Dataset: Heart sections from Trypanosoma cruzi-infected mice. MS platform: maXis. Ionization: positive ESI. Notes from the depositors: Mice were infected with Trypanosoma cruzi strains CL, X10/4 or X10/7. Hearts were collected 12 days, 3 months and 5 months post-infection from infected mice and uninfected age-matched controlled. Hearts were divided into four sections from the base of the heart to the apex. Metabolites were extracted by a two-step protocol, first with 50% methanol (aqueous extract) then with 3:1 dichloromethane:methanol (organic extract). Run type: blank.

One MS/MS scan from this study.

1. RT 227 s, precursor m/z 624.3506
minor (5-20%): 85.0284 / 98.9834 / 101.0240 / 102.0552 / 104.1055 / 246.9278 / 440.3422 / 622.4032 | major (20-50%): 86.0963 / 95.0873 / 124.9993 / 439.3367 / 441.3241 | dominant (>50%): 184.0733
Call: Tentatively the lipid PS 23:1;O (C29H54NO11P, [M+H]+). A better scan would help confirm this. Estimated probability 0.81.
Annotated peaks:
- 85.0284 C4H5O2+
- 86.0963 C5H12N+
- 95.0873 C7H11+
- 98.9834 H4O4P+
- 101.0240 C4H5O3+
- 102.0552 C4H8NO2+
- 104.1055 C5H14NO+
- 124.9993 C2H6O4P+
- 184.0733 C5H15NO4P+
- 439.3367 C26H48O3P+
